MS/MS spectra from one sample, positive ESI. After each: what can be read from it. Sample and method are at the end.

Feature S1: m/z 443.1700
{"masses": [128.0526,129.0338,135.0811,161.0594,165.0913,189.0546,191.0702,193.0864,221.0591,221.0806,287.0691,291.1023,319.0958,347.0921,351.1233,365.8953,379.1173,411.1464,443.1677], "heights": [31,35,45,230,68,484,84,152,56,999,37,47,178,239,101,37,166,68,80], "ann": ["","","C9H11O+","C10H9O2+","C10H13O2+","C11H9O3+","C11H11O3+","C11H13O3+","C15H9O2+","C12H13O4+","","C19H15O3+","","C21H15O5+","C21H19O5+","","C22H19O6+","","C24H27O8+ precursor"]}
Result: Ion formula probably C24H27O8+. Elutes at 5.3 min.

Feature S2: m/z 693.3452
{"masses": [138.1622,328.6991,397.7455,465.2089,469.2047,693.3447], "heights": [51,50,63,125,146,999], "ann": ["","","","C22H34NaO9+","C21H34NaO10+","C34H54NaO13+ precursor"]}
Result: Ion formula probably C34H54NaO13+. This scan alone may not settle the call. Elutes at 4.7 min.

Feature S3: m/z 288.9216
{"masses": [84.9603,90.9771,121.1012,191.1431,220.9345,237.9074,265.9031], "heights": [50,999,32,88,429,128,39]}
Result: Reads as inorganic or metal-containing ion. Elutes at 4.7 min.

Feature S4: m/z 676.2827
{"masses": [79.0550,81.0704,85.0289,87.0088,91.0540,93.0703,95.0860,97.0289,105.0184,105.0703,107.0859,109.1016,113.0238,119.0858,121.1014,123.1171,133.1009,135.1171,141.0182,147.1169,161.1330,163.9089,175.1480,175.8577,193.8837,203.1793,305.9878,313.0296,398.0883,504.6103], "heights": [58,364,181,93,61,347,742,76,96,535,662,639,128,438,257,178,324,167,164,592,170,69,115,57,55,999,61,72,59,80], "ann": ["C6H7+","C6H9+","C4H5O2+","C3H3O3+","C7H7+","C7H9+","C7H11+","C5H5O2+","C3H5O4+","C8H9+","C8H11+","C8H13+","C5H5O3+","C9H11+","C9H13+","C9H15+","C10H13+","C10H15+","C6H5O4+","C11H15+","C12H17+","","C13H19+","","","C15H23+","","","",""]}
Result: C30H46NO16+; most likely C30H42O16 as [M+NH4]+. No structure assigned. Elutes at 4.9 min.

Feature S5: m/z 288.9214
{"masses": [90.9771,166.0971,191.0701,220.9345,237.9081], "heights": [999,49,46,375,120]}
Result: Reads as inorganic or metal-containing ion. Elutes at 5.1 min.

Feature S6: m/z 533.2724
{"masses": [249.1098,251.1250,302.9104,305.1357,307.1505,453.2464,533.2715], "heights": [64,138,23,57,142,64,999], "ann": ["C12H18NaO4+","C12H20NaO4+","","C15H22NaO5+","","C22H38NaO8+","C27H42NaO9+ precursor"]}
Result: C27H42NaO9+; most likely C27H42O9 as [M+Na]+. No structure assigned. Elutes at 5.0 min.

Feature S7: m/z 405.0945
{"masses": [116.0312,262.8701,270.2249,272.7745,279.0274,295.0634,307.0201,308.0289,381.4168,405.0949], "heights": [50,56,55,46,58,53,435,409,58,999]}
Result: Ion formula probably C21H18NaO7+. This scan alone may not settle the call. Elutes at 5.0 min.

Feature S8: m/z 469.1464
{"masses": [197.0209,198.0286,199.0364,213.0521,217.0834,229.0470,231.0625,245.0782,373.0679,377.0985,391.1150,395.1468,405.0942,419.1095,423.1412,437.1202,451.1359,469.1472], "heights": [277,141,127,81,135,999,171,394,143,53,61,33,173,47,49,215,167,62], "ann": ["C10H6NaO3+","C10H7NaO3+•","C10H8NaO3+","C11H10NaO3+","C11H14NaO3+","C11H10NaO4+","C11H12NaO4+","C12H14NaO4+","","","C21H20NaO6+","","","","C22H24NaO7+","C22H22NaO8+","C23H24NaO8+","C23H26NaO9+ precursor"]}
Result: Ion formula probably C23H26NaO9+. May be an in-source fragment. Elutes at 4.7 min.

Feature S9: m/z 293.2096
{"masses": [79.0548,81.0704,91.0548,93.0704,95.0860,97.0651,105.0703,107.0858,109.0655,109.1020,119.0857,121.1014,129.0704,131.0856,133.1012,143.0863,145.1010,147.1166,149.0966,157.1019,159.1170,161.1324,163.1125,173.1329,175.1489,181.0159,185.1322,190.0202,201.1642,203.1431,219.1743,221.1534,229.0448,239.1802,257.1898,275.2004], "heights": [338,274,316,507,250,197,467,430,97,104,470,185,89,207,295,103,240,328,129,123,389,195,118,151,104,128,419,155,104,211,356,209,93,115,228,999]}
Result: Losses from the precursor: H2O to 275.2004, 2 H2O to 257.1898. Fragments with one fitting formula: 161.1324 C12H17+, 159.1170 C12H15+, 147.1166 C11H15+, 145.1010 C11H13+, 133.1012 C10H13+, 131.0856 C10H11+, 121.1014 C9H13+, 119.0857 C9H11+, 107.0858 C8H11+, 105.0703 C8H9+, 97.0651 C6H9O+, 95.0860 C7H11+, 93.0704 C7H9+, 91.0548 C7H7+, 81.0704 C6H9+, 79.0548 C6H7+. Elutes at 5.1 min.

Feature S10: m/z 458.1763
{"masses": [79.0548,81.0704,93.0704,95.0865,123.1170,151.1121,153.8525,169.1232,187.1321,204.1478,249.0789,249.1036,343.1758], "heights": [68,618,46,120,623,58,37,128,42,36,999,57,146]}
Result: Fragments with one fitting formula: 151.1121 C10H15O+, 123.1170 C9H15+, 81.0704 C6H9+, 79.0548 C6H7+. Ranked ion formulas (unconfirmed): C19H28N3O10+ (78% of fragment height). Elutes at 4.7 min.

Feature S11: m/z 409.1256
{"masses": [103.0954,175.0731,197.0209,198.0286,202.0598,203.0676,211.0373,229.0468,349.1047,381.1327,409.1250], "heights": [31,82,259,58,183,999,53,801,40,58,181], "ann": ["","C9H12NaO2+","C10H6NaO3+","","C10H11NaO3+•","C10H12NaO3+","C11H8NaO3+","C11H10NaO4+","C19H18NaO5+","C20H22NaO6+","C21H22NaO7+ precursor"]}
Result: C21H22NaO7+; most likely C21H22O7 as [M+Na]+. No structure assigned. Elutes at 5.3 min.

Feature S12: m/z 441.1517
{"masses": [175.0731,197.0214,203.0677,229.0466,409.1259], "heights": [56,39,999,101,105], "ann": ["C9H12NaO2+","","C10H12NaO3+","C11H10NaO4+","C21H22NaO7+"]}
Result: C22H26NaO8+; most likely C22H26O8 as [M+Na]+. No structure assigned. Likely class: Benzene and substituted derivatives. This scan alone may not settle the call. Elutes at 4.8 min.

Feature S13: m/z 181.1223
{"masses": [79.0547,81.0705,91.0547,93.0704,95.0497,95.0859,97.0654,97.9918,98.9618,98.9757,105.0699,107.0496,107.0859,109.1014,111.0441,111.0804,111.9686,116.9721,119.0856,121.0649,121.1013,123.0809,125.0598,135.0806,135.1169,137.0961,137.1324,139.0753,139.9880,140.0682,145.1011,149.0596,153.1271,163.1116,167.0699,181.1222], "heights": [17,33,32,162,14,72,10,11,62,9,8,27,143,10,20,12,18,242,18,250,80,30,36,16,240,9,8,47,99,129,70,89,17,221,10,999], "ann": ["C6H7+","C6H9+","C7H7+","C7H9+","C6H7O+","C7H11+","","","","","","C7H7O+","C8H11+","","C6H7O2+","C7H11O+","","","C9H11+","C8H9O+","C9H13+","C8H11O+","C7H9O2+","C9H11O+","C10H15+","","","C8H11O2+","","","C11H13+","","C10H17O+","C11H15O+","","C11H17O2+ precursor"]}
Result: Likely Dihydroactinidiolide, CC1(C)CCCC2(C)OC(=O)C=C12 (C11H16O2, [M+H]+). Elutes at 4.7 min.
Chance of each structure for C11H16O2 [M+H]+: Dihydroactinidiolide, CC1(C)CCCC2(C)OC(=O)C=C12 (88%); none of these (12%)

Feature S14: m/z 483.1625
{"masses": [213.0520,217.0834,229.0471,245.0782,423.1411,451.1358], "heights": [172,356,34,999,45,238], "ann": ["C11H10NaO3+","C11H14NaO3+","","C12H14NaO4+","C22H24NaO7+","C23H24NaO8+"]}
Result: Ion formula probably C24H28NaO9+. Elutes at 5.3 min.
Chance of each structure for C24H28O9 [M+Na]+: COC(=O)C=CC1=CC2C(=O)C(OC)(OC)C1C(C(=O)OC)C2c1ccc(OC)c(OC)c1 (36%); none of these (64%)

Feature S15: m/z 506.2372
{"masses": [81.9446,109.8917,159.0442,168.0702,189.0541,191.0701,365.1019,397.1277,429.1553,462.9182], "heights": [44,53,140,48,243,889,182,999,116,52], "ann": ["","","C10H7O2+","","C11H9O3+","C11H11O3+","","","C23H25O8+",""]}
Result: C26H36NO9+; most likely C26H32O9 as [M+NH4]+. No structure assigned. Elutes at 5.4 min.

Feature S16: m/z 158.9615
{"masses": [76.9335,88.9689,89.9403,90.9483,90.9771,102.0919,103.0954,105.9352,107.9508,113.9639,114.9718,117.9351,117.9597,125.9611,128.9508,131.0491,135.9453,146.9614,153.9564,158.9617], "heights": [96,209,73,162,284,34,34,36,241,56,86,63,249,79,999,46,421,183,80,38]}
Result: Reads as inorganic or metal-containing ion. Elutes at 4.8 min.

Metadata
Organism: Stachytarpheta cayennensis
Acquired on: Q Exactive
Run details: method: C18 reverse phase, positive mode, Q Exactive; extract: methanol-water (4:1); latitude and longitude as deposited: 21.63 N, 158.05 W; material: plant
Data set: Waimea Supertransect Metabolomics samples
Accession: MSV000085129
